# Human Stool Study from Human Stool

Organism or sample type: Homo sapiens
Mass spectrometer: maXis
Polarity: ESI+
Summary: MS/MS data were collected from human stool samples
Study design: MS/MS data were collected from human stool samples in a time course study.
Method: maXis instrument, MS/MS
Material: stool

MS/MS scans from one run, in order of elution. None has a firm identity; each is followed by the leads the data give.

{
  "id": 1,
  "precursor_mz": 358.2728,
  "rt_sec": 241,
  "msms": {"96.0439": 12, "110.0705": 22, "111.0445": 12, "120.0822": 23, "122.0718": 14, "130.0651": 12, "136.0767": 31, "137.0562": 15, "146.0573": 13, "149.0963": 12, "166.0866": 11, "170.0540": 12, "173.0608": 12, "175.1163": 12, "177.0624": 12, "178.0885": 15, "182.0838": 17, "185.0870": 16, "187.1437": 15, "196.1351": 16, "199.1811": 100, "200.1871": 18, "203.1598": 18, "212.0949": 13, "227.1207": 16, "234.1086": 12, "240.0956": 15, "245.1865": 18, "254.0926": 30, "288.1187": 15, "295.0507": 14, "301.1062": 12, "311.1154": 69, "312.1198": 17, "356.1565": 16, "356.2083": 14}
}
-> Ion formula C18H36N3O4+; adduct and structure open. This scan alone may not settle the call.

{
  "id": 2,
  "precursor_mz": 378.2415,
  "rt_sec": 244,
  "msms": {"110.0710": [11, "C5H8N3+"], "120.0812": [84, "C8H10N+"], "130.0944": 9, "134.0983": 10, "148.0760": [9, "C9H10NO+"], "153.0995": 10, "157.1012": [9, "C12H13+"], "165.0862": 10, "166.0863": [37, "C9H12NO2+"], "180.1028": [13, "C10H14NO2+ loss of C10H18N2O2"], "181.1019": [9, "C14H13+ loss of C6H19N3O4"], "182.0781": 9, "184.1357": 14, "185.1064": 11, "185.1651": [100, "C10H21N2O+ loss of C10H11NO3"], "186.1750": 10, "197.1269": 12, "201.1262": [13, "C12H15N3+•"], "203.1078": [9, "C13H15O2+ loss of C7H17N3O2"], "213.1560": 24, "220.1471": 10, "227.0719": 10, "228.0645": 11, "232.1466": 9, "243.1360": [9, "C11H19N2O4+ loss of C9H13N"], "265.1562": [19, "C14H21N2O3+ loss of C6H11NO"], "270.0793": 20, "271.1815": [9, "C17H23N2O+ loss of C3H9NO3"], "273.1290": 9, "286.1403": 13, "291.1304": 9, "302.1491": 10, "316.0824": 10, "376.1469": 11, "376.1763": 12, "376.2110": 12}
}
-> Ion C20H32N3O4+, likely [M+H]+ of C20H31N3O4; structure open. Confidence 0.81.
Ranked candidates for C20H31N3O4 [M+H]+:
Val-Leu-Phe, CC(C)CC(NC(=O)C(N)C(C)C)C(=O)NC(Cc1ccccc1)C(=O)O (19%)
Ile-Val-Phe, CCC(C)C(N)C(=O)NC(C(=O)NC(Cc1ccccc1)C(=O)O)C(C)C (17%)
Val-Ile-Phe, CCC(C)C(NC(=O)C(N)C(C)C)C(=O)NC(Cc1ccccc1)C(=O)O (10%)
Leu-Val-Phe, CC(C)CC(N)C(=O)NC(C(=O)NC(Cc1ccccc1)C(=O)O)C(C)C (4%)
not listed (50%)

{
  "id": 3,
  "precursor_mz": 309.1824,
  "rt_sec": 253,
  "msms": {"96.0451": [10, "C5H6NO+"], "100.0211": 6, "100.0772": 11, "105.0355": 6, "117.0706": [6, "C9H9+ loss of C7H16N2O4"], "120.0809": [7, "C8H10N+ loss of C8H15NO4"], "123.0450": [100, "C7H7O2+ loss of C9H18N2O2"], "124.0487": 12, "126.0910": [7, "C7H12NO+ loss of C9H13NO3"], "131.0498": [6, "C9H7O+ loss of C7H18N2O3"], "133.1012": [7, "C10H13+ loss of C6H12N2O4"], "136.0772": [26, "C8H10NO+ loss of C8H15NO3"], "138.0915": [17, "C8H12NO+ loss of C8H13NO3"], "145.0679": 6, "152.0715": [8, "C8H10NO2+ loss of C8H15NO2"], "153.0706": [6, "C12H9+ loss of C4H16N2O4"], "154.0826": 7, "162.0916": [6, "C10H12NO+ loss of C6H13NO3"], "163.0698": 6, "164.0713": [15, "C9H10NO2+ loss of C7H15NO2"], "166.0889": 13, "173.0595": 14, "175.0724": [6, "C6H11N2O4+ loss of C10H14"], "182.0790": 6, "191.0705": [11, "C11H11O3+ loss of C5H14N2O"], "194.1184": [6, "C11H16NO2+ loss of C5H9NO2"], "202.0963": 8, "208.1334": [7, "C12H18NO2+ loss of C4H7NO2"], "249.0840": 6, "249.1263": 7, "257.0938": 7, "263.1707": 7, "283.1467": 6, "291.1259": 6, "307.2025": 12, "309.1832": [15, "C16H25N2O4+ precursor"]}
}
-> Ion C16H25N2O4+, likely [M+H]+ of C16H24N2O4; structure open. Confidence 0.76.

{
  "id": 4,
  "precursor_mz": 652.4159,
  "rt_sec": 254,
  "msms": {"120.0801": 21, "126.0927": 11, "136.0775": 27, "164.0703": [45, "C9H10NO2+"], "167.0890": 15, "182.0813": [100, "C9H12NO3+"], "183.0827": 19, "184.0873": 12, "185.0946": 21, "187.1456": 11, "197.1327": [15, "C15H17+"], "198.0884": [12, "C10H14O4+•"], "200.1367": 12, "201.1257": 15, "226.1185": 15, "229.1559": 20, "233.1304": 11, "233.1704": 12, "235.1062": 16, "263.1024": 17, "280.1766": [13, "C12H26NO6+"], "310.1818": [11, "C20H24NO2+"], "326.2061": [12, "C25H26+•"], "331.1631": [12, "C12H27O10+"], "343.1693": [20, "C24H23O2+"], "344.1728": [17, "C16H26NO7+"], "347.1573": [14, "C12H27O11+"], "392.1966": 12, "398.2406": 12, "408.2219": 12, "423.2613": 24, "426.2378": 12, "485.2589": 12, "521.2946": [11, "C25H45O11+ loss of C3H17NO4"], "637.3178": 11, "650.2604": 15}
}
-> Ion formula probably C28H62NO15+. This scan alone may not settle the call. Confidence 0.89.

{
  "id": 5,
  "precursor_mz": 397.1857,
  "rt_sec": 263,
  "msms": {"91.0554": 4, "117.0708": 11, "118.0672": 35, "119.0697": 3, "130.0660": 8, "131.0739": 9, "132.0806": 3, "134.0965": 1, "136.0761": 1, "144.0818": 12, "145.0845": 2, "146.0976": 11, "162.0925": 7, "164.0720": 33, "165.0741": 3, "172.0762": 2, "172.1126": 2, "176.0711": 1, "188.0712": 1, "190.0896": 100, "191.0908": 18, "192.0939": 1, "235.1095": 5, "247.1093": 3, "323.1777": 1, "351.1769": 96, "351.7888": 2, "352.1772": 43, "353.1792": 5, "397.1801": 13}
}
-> Low-mass fragments fit 146.0976 C10H12N+, 144.0818 C10H10N+, 130.0660 C9H8N+, 117.0708 C9H9+.

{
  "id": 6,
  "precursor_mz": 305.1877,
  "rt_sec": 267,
  "msms": {"108.0809": [8, "C7H10N+ loss of C10H15NO3"], "120.0805": [17, "C8H10N+ loss of C9H15NO3"], "121.0874": [14, "C5H13O3+ loss of C12H12N2"], "121.1084": 8, "124.0741": 12, "126.0958": 6, "135.1072": 6, "138.0919": [6, "C8H12NO+ loss of C9H13NO2"], "149.0597": [11, "C9H9O2+ loss of C8H16N2O"], "156.0813": [6, "C11H10N+ loss of C6H15NO3"], "162.0324": 6, "162.0931": [13, "C10H12NO+ loss of C7H13NO2"], "163.0417": 10, "164.0731": 19, "165.0722": 10, "167.0885": 6, "169.0969": [6, "C8H13N2O2+ loss of C9H12O"], "175.0901": 6, "178.1394": 6, "180.1028": [100, "C10H14NO2+ loss of C7H11NO"], "181.1047": 16, "182.1072": 7, "200.0943": [11, "C12H12N2O+•"], "215.1189": [7, "C13H15N2O+ loss of C4H10O2"], "216.1025": [7, "C13H14NO2+ loss of C4H11NO"], "229.0874": 8, "236.0972": 6, "239.0708": 6, "239.1091": 7, "243.1102": 7, "243.2115": 7, "244.1208": [12, "C14H16N2O2+•"], "247.1008": 9, "259.1559": 6, "285.1261": 8, "303.1398": 9}
}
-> Ion formula probably C17H25N2O3+. This scan alone may not settle the call. Confidence 0.72.

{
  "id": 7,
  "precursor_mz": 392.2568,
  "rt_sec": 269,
  "msms": {"103.0555": [9, "C8H7+"], "120.0817": [100, "C8H10N+"], "121.0361": 4, "121.0845": 18, "126.0924": 4, "130.0665": [4, "C9H8N+"], "132.0832": 9, "144.0799": 5, "145.0804": 4, "159.0917": [16, "C10H11N2+"], "163.0381": 4, "166.0866": [14, "C9H12NO2+"], "167.0891": 4, "168.1084": 3, "170.0631": 5, "180.1032": [9, "C10H14NO2+"], "186.0875": [4, "C7H12N3O3+"], "199.1813": [40, "C11H23N2O+ loss of C10H11NO3"], "200.0903": 5, "227.1046": 4, "227.1746": 6, "233.1658": [23, "C14H21N2O+ loss of C7H13NO3"], "234.1637": 8, "245.0929": 7, "247.1461": [4, "C14H19N2O2+ loss of C7H15NO2"], "257.1210": 3, "260.1029": 4, "261.1649": 4, "279.1702": [35, "C15H23N2O3+ loss of C6H11NO"], "280.1775": 4, "298.1187": 4, "302.0873": 4, "303.1292": 4, "319.1217": 4, "390.1555": 5, "392.2527": [4, "C21H34N3O4+ precursor"]}
}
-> [M+H]+ of C21H33N3O4; a weak lead is Leu-Phe-Ile, CCC(C)C(NC(=O)C(Cc1ccccc1)NC(=O)C(N)CC(C)C)C(=O)O or something close to it. Confidence 0.51.
Ranked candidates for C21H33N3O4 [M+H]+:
Leu-Phe-Leu, CC(C)CC(N)C(=O)NC(Cc1ccccc1)C(=O)NC(CC(C)C)C(=O)O (9%)
Leu-Leu-Phe, CC(C)CC(N)C(=O)NC(CC(C)C)C(=O)NC(Cc1ccccc1)C(=O)O (5%)
Leu-Phe-Ile, CCC(C)C(NC(=O)C(Cc1ccccc1)NC(=O)C(N)CC(C)C)C(=O)O (4%)
Ile-Phe-Leu, CCC(C)C(N)C(=O)NC(Cc1ccccc1)C(=O)NC(CC(C)C)C(=O)O (3%)
not listed (79%)

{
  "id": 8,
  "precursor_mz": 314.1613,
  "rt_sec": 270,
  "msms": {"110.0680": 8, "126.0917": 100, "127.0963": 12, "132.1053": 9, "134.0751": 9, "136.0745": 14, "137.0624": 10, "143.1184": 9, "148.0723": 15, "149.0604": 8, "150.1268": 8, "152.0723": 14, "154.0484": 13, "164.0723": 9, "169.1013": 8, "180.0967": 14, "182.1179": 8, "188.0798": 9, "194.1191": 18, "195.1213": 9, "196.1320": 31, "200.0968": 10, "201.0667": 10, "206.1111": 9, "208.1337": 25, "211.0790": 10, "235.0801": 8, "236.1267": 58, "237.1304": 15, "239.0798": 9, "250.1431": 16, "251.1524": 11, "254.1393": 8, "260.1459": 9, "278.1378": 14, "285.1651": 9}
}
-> Mass differences fit 2 H2O to 278.1378, CH2O2 + H2O to 250.1431. Low-mass fragments fit 169.1013 C13H13+, 152.0723 C8H10NO2+.

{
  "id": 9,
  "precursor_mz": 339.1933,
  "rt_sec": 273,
  "msms": {"108.0806": 2, "113.0188": 2, "124.0774": 2, "125.0878": 2, "126.0953": 3, "136.0762": [49, "C8H10NO+"], "137.0815": 2, "139.0397": 2, "154.0818": 2, "161.0623": 2, "164.0712": [100, "C9H10NO2+ loss of C8H17NO3"], "165.0734": 9, "168.0717": 2, "170.1132": 2, "180.0281": 2, "180.0508": 2, "180.1031": 3, "182.0806": 22, "183.0850": 2, "204.0738": 2, "209.1015": 2, "211.0285": 2, "217.0774": 2, "231.0604": 2, "233.1682": 2, "237.0921": 2, "242.0745": 2, "250.1125": 2, "253.1302": 3, "257.1701": 2, "260.0887": 2, "273.1121": 2, "279.1681": 2, "292.1169": 2, "325.1257": 2, "337.1294": 2}
}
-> Ion formula probably C17H27N2O5+. Another ion of the same compound would help confirm this. Confidence 0.58.

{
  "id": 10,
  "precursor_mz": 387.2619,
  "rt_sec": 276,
  "msms": {"118.0867": [9, "C5H12NO2+"], "130.0676": 9, "132.1020": [6, "C6H14NO2+"], "141.1042": 6, "168.1118": 11, "168.1388": [9, "C10H18NO+"], "180.1003": 23, "182.1603": 6, "187.1073": 15, "191.0706": [16, "C11H11O3+ loss of C7H24N4O2"], "193.1334": [6, "C11H17N2O+ loss of C7H18N2O4"], "197.1676": 8, "209.1051": [5, "C9H13N4O2+ loss of C9H22O3"], "210.1604": [9, "C11H20N3O+ loss of C7H15NO4"], "211.1447": [37, "C11H19N2O2+ loss of C7H16N2O3"], "212.1456": 9, "214.1440": [5, "C11H20NO3+ loss of C7H15N3O2"], "215.0885": 5, "224.1753": [55, "C12H22N3O+ loss of C6H13NO4"], "225.1633": 6, "228.1710": [16, "C11H22N3O2+ loss of C7H13NO3"], "231.1696": 6, "239.1421": 6, "242.1861": [10, "C12H24N3O2+ loss of C6H11NO3"], "252.1720": [7, "C13H22N3O2+ loss of C5H13NO3"], "256.1649": 16, "257.1527": 6, "270.1821": [100, "C13H24N3O3+ loss of C5H11NO2"], "271.1857": 18, "273.1581": 6, "286.1394": [6, "C12H20N3O5+ loss of C6H15N"], "324.2303": [15, "C17H30N3O3+ loss of CH5NO2"], "325.2344": 6, "369.2578": 5, "370.2337": [28, "C18H32N3O5+ loss of NH3"], "387.2628": [32, "C18H35N4O5+ precursor"]}
}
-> Ion C18H35N4O5+, likely [M+H]+ of C18H34N4O5; structure open. Confidence 0.89.

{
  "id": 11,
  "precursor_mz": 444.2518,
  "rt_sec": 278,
  "msms": {"122.0961": [5, "C8H12N+"], "134.0601": [8, "C8H8NO+"], "136.0745": 4, "150.0557": [14, "C8H8NO2+"], "150.0931": 3, "152.0709": [20, "C8H10NO2+"], "154.0864": [13, "C8H12NO2+"], "166.0864": [4, "C9H12NO2+"], "168.1009": 12, "169.1046": 2, "180.1013": 4, "227.1179": [7, "C14H15N2O+"], "228.1243": 3, "229.1362": 13, "230.1352": 3, "238.1223": 2, "240.1261": 2, "241.1340": [9, "C15H17N2O+"], "242.1358": 3, "257.1638": 3, "259.1458": [6, "C15H19N2O2+ loss of C9H15NO3"], "283.1452": [9, "C17H19N2O2+ loss of C7H15NO3"], "284.1331": 5, "286.1292": 3, "299.1384": [7, "C17H19N2O3+ loss of C7H15NO2"], "301.1553": [100, "C17H21N2O3+ loss of C7H13NO2"], "302.1579": 20, "303.1599": 3, "317.1490": [13, "C17H21N2O4+ loss of C7H13NO"], "318.1498": 3, "319.1626": 5, "353.2052": 3, "366.2219": 3, "426.2411": [8, "C24H32N3O4+ loss of H2O"], "427.2493": 2, "444.2501": [19, "C24H34N3O5+ precursor"]}
}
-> Ion C24H34N3O5+, likely [M+H]+ of C24H33N3O5; structure open. Confidence 0.89.

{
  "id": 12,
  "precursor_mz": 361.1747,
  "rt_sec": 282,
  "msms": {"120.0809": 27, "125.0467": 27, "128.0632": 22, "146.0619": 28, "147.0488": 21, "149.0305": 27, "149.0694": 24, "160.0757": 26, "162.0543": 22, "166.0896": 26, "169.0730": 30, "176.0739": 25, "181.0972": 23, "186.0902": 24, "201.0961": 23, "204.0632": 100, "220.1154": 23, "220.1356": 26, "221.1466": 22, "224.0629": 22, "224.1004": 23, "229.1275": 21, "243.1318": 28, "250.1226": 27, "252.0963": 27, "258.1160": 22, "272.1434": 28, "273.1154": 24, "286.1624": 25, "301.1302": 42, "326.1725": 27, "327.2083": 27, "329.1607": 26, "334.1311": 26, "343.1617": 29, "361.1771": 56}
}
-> Mass differences fit H2O to 343.1617. Ranked ion formulas (unconfirmed): C20H23F2N2O2+ (72% of fragment height). Top candidate: [M+H]+ of C20H22F2N2O2. If C20H23F2N2O2+: main product ions: 343.1617 C20H21F2N2O+, 272.1434 C20H18N+, 250.1226 C17H16NO+, 220.1356 C13H18NO2+, 204.0632 C12H8F2N+, 181.0972 C9H13N2O2+, 160.0757 C10H10NO+, 146.0619 C6H9FNO2+, 120.0809 C8H10N+.

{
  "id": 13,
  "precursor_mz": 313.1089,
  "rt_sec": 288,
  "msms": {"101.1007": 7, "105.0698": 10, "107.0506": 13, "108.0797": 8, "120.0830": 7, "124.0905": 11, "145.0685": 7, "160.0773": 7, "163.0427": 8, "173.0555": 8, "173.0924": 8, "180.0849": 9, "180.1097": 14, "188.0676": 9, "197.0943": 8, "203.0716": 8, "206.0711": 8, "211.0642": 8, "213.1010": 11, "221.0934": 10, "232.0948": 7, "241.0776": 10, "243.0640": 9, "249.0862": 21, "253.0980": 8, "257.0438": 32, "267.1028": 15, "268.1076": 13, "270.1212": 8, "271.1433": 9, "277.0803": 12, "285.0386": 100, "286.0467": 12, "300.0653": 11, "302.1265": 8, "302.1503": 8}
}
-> Ion formula C18H17O5+; adduct and structure open. Much of the strong signal is not assigned to this ion.

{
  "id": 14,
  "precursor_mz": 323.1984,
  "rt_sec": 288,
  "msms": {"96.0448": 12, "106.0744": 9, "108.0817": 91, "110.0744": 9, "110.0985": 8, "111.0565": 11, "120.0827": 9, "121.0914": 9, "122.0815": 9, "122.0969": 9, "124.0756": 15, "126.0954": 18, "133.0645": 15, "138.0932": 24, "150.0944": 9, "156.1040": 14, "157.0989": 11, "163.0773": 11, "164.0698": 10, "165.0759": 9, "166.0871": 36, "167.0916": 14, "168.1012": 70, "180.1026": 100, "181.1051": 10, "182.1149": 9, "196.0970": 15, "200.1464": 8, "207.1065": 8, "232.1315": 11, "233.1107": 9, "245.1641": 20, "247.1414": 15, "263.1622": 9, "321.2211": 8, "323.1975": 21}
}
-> Low-mass fragments fit 122.0969 C8H12N+, 122.0815 C4H12NO3+, 111.0565 C5H7N2O+, 108.0817 C7H10N+.

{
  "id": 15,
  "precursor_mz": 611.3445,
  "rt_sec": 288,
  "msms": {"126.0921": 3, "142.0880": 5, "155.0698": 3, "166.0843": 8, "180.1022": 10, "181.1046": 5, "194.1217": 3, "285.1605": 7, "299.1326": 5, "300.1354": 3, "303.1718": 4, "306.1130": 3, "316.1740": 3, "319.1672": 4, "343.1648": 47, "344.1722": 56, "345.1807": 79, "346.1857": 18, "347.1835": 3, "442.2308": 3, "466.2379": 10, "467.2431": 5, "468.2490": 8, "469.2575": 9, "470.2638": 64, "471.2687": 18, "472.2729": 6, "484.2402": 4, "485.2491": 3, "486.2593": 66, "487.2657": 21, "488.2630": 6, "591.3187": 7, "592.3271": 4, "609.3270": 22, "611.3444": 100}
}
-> Unknown.

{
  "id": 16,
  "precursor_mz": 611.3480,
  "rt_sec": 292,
  "msms": {"120.0808": 4, "124.0771": 3, "133.0864": 3, "136.0760": 2, "142.0862": [4, "C7H12NO2+"], "166.0872": [11, "C9H12NO2+"], "177.1119": 4, "180.1031": [11, "C10H14NO2+"], "285.1590": 2, "301.1604": 2, "303.1705": 2, "306.1187": 3, "319.1645": 3, "320.1700": 2, "327.1757": 2, "343.1682": [6, "C19H23N2O4+"], "344.1726": [8, "C16H26NO7+"], "345.1823": [90, "C19H25N2O4+"], "346.1852": 22, "347.1861": 3, "442.2286": 3, "466.2006": 2, "468.2505": 2, "469.2529": 2, "470.2672": [100, "C26H36N3O5+ loss of C7H11NO2"], "471.2701": 26, "472.2708": 6, "484.2456": 4, "485.2520": 3, "486.2616": [67, "C26H36N3O6+ loss of C7H11NO"], "487.2643": 20, "488.2671": 3, "593.3308": 2, "594.3378": 3, "609.3243": 9, "611.3472": [80, "C33H47N4O7+ precursor"]}
}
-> Ion formula probably C33H47N4O7+. This spectrum alone may not be enough to confirm it. Confidence 0.58.
